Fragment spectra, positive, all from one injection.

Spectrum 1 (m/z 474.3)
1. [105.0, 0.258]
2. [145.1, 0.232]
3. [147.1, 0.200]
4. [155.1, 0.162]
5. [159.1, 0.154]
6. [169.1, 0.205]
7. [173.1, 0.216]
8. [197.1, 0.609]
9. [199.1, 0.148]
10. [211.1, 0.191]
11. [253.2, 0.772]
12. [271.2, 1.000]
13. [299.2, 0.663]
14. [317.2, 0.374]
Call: Tentatively C=C1C(O)C(OC(=O)c2ccccc2)C2C(C)(C(=O)O)CCCC2(C)C1CCC(C)=CCO (C27H36O6, [M+NH4]+). Likely class: Prenol lipids. It comes off at 226 s.
Candidates for C27H36O6 [M+NH4]+, with the chance of each: C=C1C(O)C(OC(=O)c2ccccc2)C2C(C)(C(=O)O)CCCC2(C)C1CCC(C)=CCO: 0.70; something else: 0.30

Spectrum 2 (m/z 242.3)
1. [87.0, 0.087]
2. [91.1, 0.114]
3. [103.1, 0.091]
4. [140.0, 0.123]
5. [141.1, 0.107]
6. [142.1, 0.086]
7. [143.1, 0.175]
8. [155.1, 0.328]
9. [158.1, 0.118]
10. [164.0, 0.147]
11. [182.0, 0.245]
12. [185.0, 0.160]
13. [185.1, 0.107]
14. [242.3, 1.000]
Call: Tentative composition C16H36N+. A better scan would help confirm this. It comes off at 229 s.

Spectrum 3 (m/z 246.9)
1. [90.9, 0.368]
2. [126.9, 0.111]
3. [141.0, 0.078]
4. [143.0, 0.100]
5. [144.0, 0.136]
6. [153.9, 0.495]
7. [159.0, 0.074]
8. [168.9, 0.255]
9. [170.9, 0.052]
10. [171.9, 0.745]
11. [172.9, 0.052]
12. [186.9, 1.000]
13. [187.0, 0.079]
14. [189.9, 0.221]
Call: Reads as inorganic or metal-containing ion. A better scan would help confirm this. It comes off at 235 s.

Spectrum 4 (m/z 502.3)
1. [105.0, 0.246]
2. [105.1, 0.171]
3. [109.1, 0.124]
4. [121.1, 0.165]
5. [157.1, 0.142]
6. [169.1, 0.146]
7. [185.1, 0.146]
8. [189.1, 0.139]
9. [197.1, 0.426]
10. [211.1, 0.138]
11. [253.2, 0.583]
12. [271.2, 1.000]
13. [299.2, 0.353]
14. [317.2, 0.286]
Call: Tentative composition C28H40NO7+. A better scan would help confirm this. It comes off at 243 s.

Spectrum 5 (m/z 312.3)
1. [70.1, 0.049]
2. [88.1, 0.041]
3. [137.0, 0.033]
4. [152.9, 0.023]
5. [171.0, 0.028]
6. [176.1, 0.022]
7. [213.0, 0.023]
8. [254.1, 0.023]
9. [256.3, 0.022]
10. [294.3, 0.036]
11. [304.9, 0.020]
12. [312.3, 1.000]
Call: Tentative composition C20H42NO+. A better scan would help confirm this. It comes off at 306 s.

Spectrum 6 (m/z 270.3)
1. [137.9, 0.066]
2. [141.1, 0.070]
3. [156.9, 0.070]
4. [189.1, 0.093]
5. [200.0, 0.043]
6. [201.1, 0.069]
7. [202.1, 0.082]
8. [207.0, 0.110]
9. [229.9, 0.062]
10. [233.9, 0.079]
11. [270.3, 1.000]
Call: Tentative composition C17H36NO+. A better scan would help confirm this. It comes off at 310 s.

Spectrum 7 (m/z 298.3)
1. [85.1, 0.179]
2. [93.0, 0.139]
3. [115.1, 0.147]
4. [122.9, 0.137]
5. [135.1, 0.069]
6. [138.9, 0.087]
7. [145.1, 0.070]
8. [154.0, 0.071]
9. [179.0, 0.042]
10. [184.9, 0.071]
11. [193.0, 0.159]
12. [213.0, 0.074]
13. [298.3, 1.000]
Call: Tentative composition C19H40NO+. A better scan would help confirm this. It comes off at 314 s.

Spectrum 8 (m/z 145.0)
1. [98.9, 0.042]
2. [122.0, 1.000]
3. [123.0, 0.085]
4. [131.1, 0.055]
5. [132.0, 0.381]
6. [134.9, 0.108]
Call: Likely chromium adduct ion: CrC2H7NO3+. A better scan would help confirm this. It comes off at 315 s.

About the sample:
MS platform: Maxis II HD Bruker q-TOF
Preparation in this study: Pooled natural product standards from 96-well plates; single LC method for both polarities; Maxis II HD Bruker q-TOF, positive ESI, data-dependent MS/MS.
Run type: standard
Project: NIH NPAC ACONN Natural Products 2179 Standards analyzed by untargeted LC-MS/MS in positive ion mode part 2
